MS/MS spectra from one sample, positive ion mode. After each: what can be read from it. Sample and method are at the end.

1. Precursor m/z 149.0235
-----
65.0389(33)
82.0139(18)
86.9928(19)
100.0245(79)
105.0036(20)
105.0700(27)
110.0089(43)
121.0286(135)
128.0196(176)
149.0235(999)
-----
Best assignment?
The ion is C8H5O3+. A better scan would help confirm this. Retention 5.7 min.

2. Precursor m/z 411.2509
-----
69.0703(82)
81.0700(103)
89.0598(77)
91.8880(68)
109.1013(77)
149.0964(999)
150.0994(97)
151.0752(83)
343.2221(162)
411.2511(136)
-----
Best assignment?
C24H36NaO4+; most likely C24H36O4 as [M+Na]+. No structure assigned. Another ion of the same compound would help confirm this. Retention 5.8 min.
Peak formulas, by exact mass: 411.2511 precursor | 151.0752 C9H11O2+ | 149.0964 C10H13O+ | 109.1013 C8H13+ | 81.0700 C6H9+ | 69.0703 C5H9+

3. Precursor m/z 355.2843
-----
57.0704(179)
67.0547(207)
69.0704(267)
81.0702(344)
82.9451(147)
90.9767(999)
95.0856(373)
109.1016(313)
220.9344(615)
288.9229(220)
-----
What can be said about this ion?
The ion is C21H39O4+. A better scan would help confirm this. Retention 5.8 min.
Peak formulas, by exact mass: 109.1016 C8H13+ | 95.0856 C7H11+ | 81.0702 C6H9+ | 69.0704 C5H9+ | 67.0547 C5H7+ | 57.0704 C4H9+

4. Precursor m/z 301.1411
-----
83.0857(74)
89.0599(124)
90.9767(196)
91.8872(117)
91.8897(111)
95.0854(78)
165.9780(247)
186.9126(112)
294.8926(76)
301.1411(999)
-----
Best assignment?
Ion formula probably C16H22NaO4+. A better scan would help confirm this. Retention 5.8 min.

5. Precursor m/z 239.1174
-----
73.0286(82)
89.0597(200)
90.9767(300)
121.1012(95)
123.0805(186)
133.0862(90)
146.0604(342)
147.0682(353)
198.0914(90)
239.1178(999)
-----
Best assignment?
Ion formula probably C15H15N2O+. A better scan would help confirm this. Retention 5.8 min.
Peak formulas, by exact mass: 239.1178 precursor | 198.0914 C13H12NO+ (C2H3N lost) | 147.0682 C9H9NO+• | 146.0604 C9H8NO+ (C6H7N lost) | 123.0805 C8H11O+

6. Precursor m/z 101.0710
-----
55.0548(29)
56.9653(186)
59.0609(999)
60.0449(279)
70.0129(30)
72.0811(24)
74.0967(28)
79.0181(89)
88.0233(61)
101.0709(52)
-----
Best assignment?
C4H9N2O+; most likely C4H8N2O as [M+H]+. No structure assigned. Retention 5.8 min.
Possible structures for C4H8N2O [M+H]+ (probability): N-(1-aminoethenyl)acetamide, C=C(N)NC(C)=O 19% | N-(methyliminomethyl)acetamide, CN=CNC(C)=O 7% | something else 74%
Peak formulas, by exact mass: 101.0709 precursor | 60.0449 C2H6NO+ (C2H3N lost) | 59.0609 C2H7N2+ (C2H2O lost)

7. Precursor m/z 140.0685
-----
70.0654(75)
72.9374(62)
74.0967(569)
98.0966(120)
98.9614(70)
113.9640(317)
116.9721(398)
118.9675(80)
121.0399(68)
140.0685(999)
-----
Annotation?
Small ions: 70.0654 C4H8N+. Retention 5.8 min.

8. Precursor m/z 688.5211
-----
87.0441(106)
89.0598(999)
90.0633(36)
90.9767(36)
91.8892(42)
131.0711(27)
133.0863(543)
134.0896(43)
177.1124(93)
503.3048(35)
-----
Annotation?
C34H74NO12+; most likely C34H70O12 as [M+NH4]+. No structure assigned. Retention 5.8 min.
Possible structures for C34H70O12 [M+NH4]+ (probability): CCCCCCCCCCCCOCCOCCOCCOCCOCCOCCOCCOCCOCCOCCOCCO 36% | CCCCCCCCCCC(C)OCCOCCOCCOCCOCCOCCOCCOCCOCCOCCOCCO (in silico) 4% | something else 60%
Peak formulas, by exact mass: 177.1124 C8H17O4+ | 133.0863 C6H13O3+ | 89.0598 C4H9O2+ | 87.0441 C4H7O2+

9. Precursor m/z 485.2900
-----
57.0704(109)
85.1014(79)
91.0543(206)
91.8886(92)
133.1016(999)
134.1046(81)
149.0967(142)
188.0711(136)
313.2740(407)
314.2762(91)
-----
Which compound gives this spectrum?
Tentatively CCCc1ccc(C2OC(C(O)CO)C3OC(c4ccc(CCC)cc4)OC(CCC)C3O2)cc1 or a related isomer (C29H40O6, [M+H]+). Another ion of the same compound would help confirm this. Retention 5.8 min.
Peak formulas, by exact mass: 149.0967 C10H13O+ | 133.1016 C10H13+ | 91.0543 C7H7+ | 85.1014 C6H13+ | 57.0704 C4H9+

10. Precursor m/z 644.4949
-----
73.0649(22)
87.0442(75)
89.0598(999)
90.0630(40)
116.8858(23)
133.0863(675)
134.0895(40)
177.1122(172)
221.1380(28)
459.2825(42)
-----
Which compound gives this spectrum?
C32H70NO11+; most likely C32H66O11 as [M+NH4]+. No structure assigned. Retention 5.9 min.
Possible structures for C32H66O11 [M+NH4]+ (probability): CCCCCCCCCCCCOCCOCCOCCOCCOCCOCCOCCOCCOCCOCCO 37% | CC(C)CC(C)CC(CC(C)C)OCCOCCOCCOCCOCCOCCOCCOCCOCCOCCO 6% | CCCCCCCCCCC(C)OCCOCCOCCOCCOCCOCCOCCOCCOCCOCCO (in silico) 4% | something else 53%
Peak formulas, by exact mass: 177.1122 C8H17O4+ | 133.0863 C6H13O3+ | 89.0598 C4H9O2+ | 87.0442 C4H7O2+

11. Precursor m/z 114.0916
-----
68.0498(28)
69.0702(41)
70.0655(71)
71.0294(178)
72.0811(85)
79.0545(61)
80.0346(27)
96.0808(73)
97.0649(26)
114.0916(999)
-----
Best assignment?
The ion is C6H12NO+. Retention 5.9 min.
Peak formulas, by exact mass: 114.0916 precursor | 97.0649 C6H9O+ (NH3 lost) | 96.0808 C6H10N+ (H2O lost) | 79.0545 C6H7+ (H2O + NH3 lost) | 72.0811 C4H10N+ (C2H2O lost) | 70.0655 C4H8N+ (C2H4O lost) | 69.0702 C5H9+ (CH3NO lost) | 68.0498 C4H6N+ (C2H6O lost)

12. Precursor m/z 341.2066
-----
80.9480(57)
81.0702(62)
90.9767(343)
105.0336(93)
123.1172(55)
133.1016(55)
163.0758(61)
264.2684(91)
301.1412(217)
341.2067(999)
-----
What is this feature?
Small ions: 133.1016 C10H13+, 123.1172 C9H15+, 81.0702 C6H9+. Retention 5.9 min.

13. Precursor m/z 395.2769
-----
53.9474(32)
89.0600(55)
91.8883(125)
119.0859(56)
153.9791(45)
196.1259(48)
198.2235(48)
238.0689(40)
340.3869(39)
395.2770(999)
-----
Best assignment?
Ion formula probably C21H40NaO5+. Another ion of the same compound would help confirm this. Retention 5.9 min.

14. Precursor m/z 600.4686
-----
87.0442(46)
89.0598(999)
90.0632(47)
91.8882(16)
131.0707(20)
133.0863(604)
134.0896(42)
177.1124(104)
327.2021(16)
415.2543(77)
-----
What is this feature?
[M+NH4]+ of C30H62O10; probably Polidocanol, CCCCCCCCCCCCOCCOCCOCCOCCOCCOCCOCCOCCOCCO or a near isomer. Retention 5.9 min.
Possible structures for C30H62O10 [M+NH4]+ (probability): Polidocanol, CCCCCCCCCCCCOCCOCCOCCOCCOCCOCCOCCOCCOCCO 85% | something else 15%
Peak formulas, by exact mass: 415.2543 C18H39O10+ | 177.1124 C8H17O4+ | 133.0863 C6H13O3+ | 89.0598 C4H9O2+ | 87.0442 C4H7O2+

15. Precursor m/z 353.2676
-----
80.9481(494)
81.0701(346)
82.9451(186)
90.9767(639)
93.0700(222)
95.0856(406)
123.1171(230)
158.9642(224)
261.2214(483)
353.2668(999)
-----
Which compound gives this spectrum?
Small ions: 123.1171 C9H15+, 95.0856 C7H11+, 93.0700 C7H9+, 81.0701 C6H9+. Retention 5.9 min.

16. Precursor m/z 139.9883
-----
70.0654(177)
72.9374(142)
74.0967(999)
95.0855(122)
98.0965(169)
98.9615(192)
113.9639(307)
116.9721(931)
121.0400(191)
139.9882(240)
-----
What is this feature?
Reads as inorganic or metal-containing ion. A better scan would help confirm this. Retention 5.9 min.

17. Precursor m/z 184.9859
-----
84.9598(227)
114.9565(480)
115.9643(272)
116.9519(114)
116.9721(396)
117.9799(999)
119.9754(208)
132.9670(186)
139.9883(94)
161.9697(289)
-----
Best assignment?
Reads as inorganic or metal-containing ion. Retention 5.9 min.

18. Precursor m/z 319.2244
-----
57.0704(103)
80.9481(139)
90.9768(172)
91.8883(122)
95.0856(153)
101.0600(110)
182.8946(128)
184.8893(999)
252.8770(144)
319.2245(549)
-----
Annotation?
Ion formula probably C18H32NaO3+. A better scan would help confirm this. Some main peaks are unassigned, so the spectrum may be mixed. Retention 5.9 min.

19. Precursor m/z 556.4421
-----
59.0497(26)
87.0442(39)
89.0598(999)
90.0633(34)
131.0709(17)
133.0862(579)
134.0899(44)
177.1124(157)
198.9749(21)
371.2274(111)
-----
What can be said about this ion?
[M+NH4]+ of C28H58O9; probably Octaethylene glycol monododecyl ether, CCCCCCCCCCCCOCCOCCOCCOCCOCCOCCOCCOCCO or a near isomer. Retention 5.9 min.
Possible structures for C28H58O9 [M+NH4]+ (probability): Octaethylene glycol monododecyl ether, CCCCCCCCCCCCOCCOCCOCCOCCOCCOCCOCCOCCO 74% | something else 26%
Peak formulas, by exact mass: 371.2274 C16H35O9+ | 177.1124 C8H17O4+ | 133.0862 C6H13O3+ | 89.0598 C4H9O2+

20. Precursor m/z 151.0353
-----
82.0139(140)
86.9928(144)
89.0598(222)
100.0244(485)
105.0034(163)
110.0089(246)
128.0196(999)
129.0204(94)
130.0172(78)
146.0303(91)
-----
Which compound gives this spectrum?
Probably not a sample metabolite as such: magnesium adduct ion, MgC5H7N2O2+. Retention 5.9 min.

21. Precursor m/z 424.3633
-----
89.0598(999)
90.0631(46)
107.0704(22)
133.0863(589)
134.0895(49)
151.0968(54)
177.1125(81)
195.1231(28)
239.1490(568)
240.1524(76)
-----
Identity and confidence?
[M+NH4]+ of C22H46O6; probably Laureth-5, CCCCCCCCCCCCOCCOCCOCCOCCOCCO or a near isomer. Class: Organooxygen compounds. Retention 6.0 min.
Possible structures for C22H46O6 [M+NH4]+ (probability): Laureth-5, CCCCCCCCCCCCOCCOCCOCCOCCOCCO 49% | CCCCCCCCCCC(C)OCCOCCOCCOCCOCCO 17% | CCCCCCCCCC(CC)OCCOCCOCCOCCOCCO 9% | CCCCCCCC(CCCC)OCCOCCOCCOCCOCCO 4% | something else 21%
Peak formulas, by exact mass: 239.1490 C10H23O6+ | 151.0968 C6H15O4+

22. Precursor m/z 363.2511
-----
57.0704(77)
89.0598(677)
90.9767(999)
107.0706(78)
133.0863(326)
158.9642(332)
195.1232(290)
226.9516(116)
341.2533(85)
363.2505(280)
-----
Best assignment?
Ion formula probably C20H36NaO4+. A better scan would help confirm this. Some main peaks are unassigned, so the spectrum may be mixed. Retention 6.0 min.

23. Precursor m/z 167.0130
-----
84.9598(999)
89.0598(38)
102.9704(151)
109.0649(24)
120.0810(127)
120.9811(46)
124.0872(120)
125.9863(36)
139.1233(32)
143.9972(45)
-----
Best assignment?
Probably not a sample metabolite as such: calcium adduct ion, CaC5H7N2O2+. Retention 6.0 min.

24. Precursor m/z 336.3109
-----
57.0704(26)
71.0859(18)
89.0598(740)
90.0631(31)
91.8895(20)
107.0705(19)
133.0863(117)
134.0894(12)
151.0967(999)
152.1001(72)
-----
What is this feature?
[M+NH4]+ of C18H38O4; probably Triethylene Glycol Monododecyl Ether, CCCCCCCCCCCCOCCOCCOCCO or a near isomer. Class: Organooxygen compounds. Retention 6.0 min.
Possible structures for C18H38O4 [M+NH4]+ (probability): Triethylene Glycol Monododecyl Ether, CCCCCCCCCCCCOCCOCCOCCO 78% | 2-[2-(2-dodecan-2-yloxyethoxy)ethoxy]ethanol, CCCCCCCCCCC(C)OCCOCCOCCO 5% | 2-[2-(2-dodecan-3-yloxyethoxy)ethoxy]ethanol, CCCCCCCCCC(CC)OCCOCCOCCO 4% | something else 13%
Peak formulas, by exact mass: 151.0967 C6H15O4+

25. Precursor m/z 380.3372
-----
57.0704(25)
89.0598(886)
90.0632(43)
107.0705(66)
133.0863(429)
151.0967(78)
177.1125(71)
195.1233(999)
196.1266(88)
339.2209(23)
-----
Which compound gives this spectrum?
Tentatively 3,6,9,12-Tetraoxatetracosan-1-ol, CCCCCCCCCCCCOCCOCCOCCOCCO or a related isomer (C20H42O5, [M+NH4]+). Class: Organooxygen compounds. Retention 6.0 min.
Possible structures for C20H42O5 [M+NH4]+ (probability): 3,6,9,12-Tetraoxatetracosan-1-ol, CCCCCCCCCCCCOCCOCCOCCOCCO 69% | 2-[2-[2-(2-dodecan-2-yloxyethoxy)ethoxy]ethoxy]ethanol, CCCCCCCCCCC(C)OCCOCCOCCOCCO 9% | 2-[2-[2-(2-dodecan-3-yloxyethoxy)ethoxy]ethoxy]ethanol, CCCCCCCCCC(CC)OCCOCCOCCOCCO 6% | something else 16%
Peak formulas, by exact mass: 195.1233 C8H19O5+ | 151.0967 C6H15O4+ | 107.0705 C4H11O3+

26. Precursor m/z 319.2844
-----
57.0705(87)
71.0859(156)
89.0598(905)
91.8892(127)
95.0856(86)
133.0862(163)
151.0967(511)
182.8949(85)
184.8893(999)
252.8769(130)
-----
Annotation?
The ion is C18H39O4+. Class: Organooxygen compounds. Retention 6.0 min.
Peak formulas, by exact mass: 151.0967 C6H15O4+ | 95.0856 C7H11+ | 71.0859 C5H11+ | 57.0705 C4H9+

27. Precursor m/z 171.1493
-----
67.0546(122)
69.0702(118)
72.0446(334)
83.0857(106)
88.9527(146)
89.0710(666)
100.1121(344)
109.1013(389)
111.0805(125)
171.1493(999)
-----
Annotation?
C9H19N2O+; most likely C9H18N2O as [M+H]+. No structure assigned. Retention 6.0 min.
Peak formulas, by exact mass: 171.1493 precursor | 111.0805 C7H11O+ (C2H8N2 lost) | 109.1013 C8H13+ (CH6N2O lost) | 100.1121 C6H14N+ (C3H5NO lost) | 89.0710 C3H9N2O+ (C6H10 lost) | 83.0857 C6H11+ (C3H8N2O lost) | 72.0446 C3H6NO+ (C6H13N lost) | 69.0702 C5H9+ | 67.0546 C5H7+

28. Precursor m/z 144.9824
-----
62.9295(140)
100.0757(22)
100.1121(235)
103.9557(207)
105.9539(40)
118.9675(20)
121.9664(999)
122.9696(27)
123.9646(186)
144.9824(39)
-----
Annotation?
Reads as inorganic or metal-containing ion. Retention 6.0 min.

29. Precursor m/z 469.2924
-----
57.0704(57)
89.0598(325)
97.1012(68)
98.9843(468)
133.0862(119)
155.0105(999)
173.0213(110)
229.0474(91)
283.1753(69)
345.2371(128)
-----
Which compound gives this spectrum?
Probably LPG O-16:1, C22H45O8P, as [M+H]+. Retention 6.1 min.
Peak formulas, by exact mass: 229.0474 C6H14O7P+ | 173.0213 C3H10O6P+ | 155.0105 C3H8O5P+ | 133.0862 C6H13O3+ | 98.9843 H4O4P+ | 97.1012 C7H13+ | 89.0598 C4H9O2+ | 57.0704 C4H9+

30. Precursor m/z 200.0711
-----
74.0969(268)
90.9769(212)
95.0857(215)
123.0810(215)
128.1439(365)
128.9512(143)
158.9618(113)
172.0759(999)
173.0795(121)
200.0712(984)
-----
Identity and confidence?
Ion formula probably C12H10NO2+. The call may need more than this one scan. Retention 6.1 min.

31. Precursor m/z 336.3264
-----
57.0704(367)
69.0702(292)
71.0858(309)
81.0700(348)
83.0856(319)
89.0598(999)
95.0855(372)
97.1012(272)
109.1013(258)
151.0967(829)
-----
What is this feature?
The ion is C22H42NO+. A better scan would help confirm this. Retention 6.1 min.
Peak formulas, by exact mass: 109.1013 C8H13+ | 97.1012 C7H13+ | 95.0855 C7H11+ | 83.0856 C6H11+ | 81.0700 C6H9+ | 71.0858 C5H11+ | 69.0702 C5H9+ | 57.0704 C4H9+

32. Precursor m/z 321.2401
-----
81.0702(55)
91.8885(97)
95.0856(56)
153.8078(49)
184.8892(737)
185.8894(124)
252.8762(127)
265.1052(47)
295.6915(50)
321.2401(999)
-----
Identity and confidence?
Ion formula probably C18H34NaO3+. A better scan would help confirm this. Retention 6.1 min.

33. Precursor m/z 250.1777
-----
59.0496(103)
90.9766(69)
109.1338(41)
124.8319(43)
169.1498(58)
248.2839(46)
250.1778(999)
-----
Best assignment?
The ion is C13H25NNaO2+. Another ion of the same compound would help confirm this. Retention 6.1 min.

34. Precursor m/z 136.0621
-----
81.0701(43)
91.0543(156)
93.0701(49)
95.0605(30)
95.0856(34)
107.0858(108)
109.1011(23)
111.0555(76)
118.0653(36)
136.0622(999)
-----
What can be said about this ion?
Ion formula probably C5H6N5+. The call may need more than this one scan. Retention 6.1 min.
